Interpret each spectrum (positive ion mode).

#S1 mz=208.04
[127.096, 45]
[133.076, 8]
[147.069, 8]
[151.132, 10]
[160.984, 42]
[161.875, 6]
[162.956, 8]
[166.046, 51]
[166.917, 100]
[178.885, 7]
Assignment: Reads as inorganic or metal-containing ion. A better scan would help confirm this. Elutes at 16.3 min.

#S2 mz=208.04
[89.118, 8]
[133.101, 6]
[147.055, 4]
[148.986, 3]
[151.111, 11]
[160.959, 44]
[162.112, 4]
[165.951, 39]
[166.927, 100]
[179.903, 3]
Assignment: Reads as inorganic or metal-containing ion. A better scan would help confirm this. Elutes at 16.4 min.

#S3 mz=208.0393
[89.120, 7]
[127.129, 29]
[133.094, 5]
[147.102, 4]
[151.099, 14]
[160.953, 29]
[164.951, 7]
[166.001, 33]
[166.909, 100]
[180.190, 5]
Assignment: Reads as inorganic or metal-containing ion. A better scan would help confirm this. Elutes at 16.3 min.

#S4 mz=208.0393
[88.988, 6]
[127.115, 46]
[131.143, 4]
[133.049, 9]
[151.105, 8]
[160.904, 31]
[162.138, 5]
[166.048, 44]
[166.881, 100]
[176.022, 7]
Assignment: Reads as inorganic or metal-containing ion. A better scan would help confirm this. Elutes at 16.3 min.

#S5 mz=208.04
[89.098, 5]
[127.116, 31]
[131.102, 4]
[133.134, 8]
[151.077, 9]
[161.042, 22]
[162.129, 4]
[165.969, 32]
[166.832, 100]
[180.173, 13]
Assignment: Reads as inorganic or metal-containing ion. A better scan would help confirm this. Elutes at 16.2 min.

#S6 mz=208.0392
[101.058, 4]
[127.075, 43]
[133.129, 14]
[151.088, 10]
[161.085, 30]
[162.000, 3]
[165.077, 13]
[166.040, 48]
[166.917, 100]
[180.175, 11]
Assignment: Reads as inorganic or metal-containing ion. A better scan would help confirm this. Elutes at 16.2 min.

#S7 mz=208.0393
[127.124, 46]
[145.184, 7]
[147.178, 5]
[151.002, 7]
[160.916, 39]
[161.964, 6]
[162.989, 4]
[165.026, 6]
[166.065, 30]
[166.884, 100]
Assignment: Reads as inorganic or metal-containing ion. A better scan would help confirm this. Elutes at 16.3 min.

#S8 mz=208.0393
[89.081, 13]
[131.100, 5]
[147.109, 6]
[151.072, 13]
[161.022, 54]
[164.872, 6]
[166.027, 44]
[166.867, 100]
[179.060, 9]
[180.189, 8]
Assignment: Reads as inorganic or metal-containing ion. A better scan would help confirm this. Elutes at 16.3 min.

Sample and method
Organism or sample type: Thalassiosira pseudonana
Mass spectrometer: Thermo Scientific LTQ FT Ultra
Extract: 90:10 water:acetonitrile
Method: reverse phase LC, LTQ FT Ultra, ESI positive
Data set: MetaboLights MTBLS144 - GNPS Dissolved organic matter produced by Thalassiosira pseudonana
Keywords: Thalassiosira pseudonana
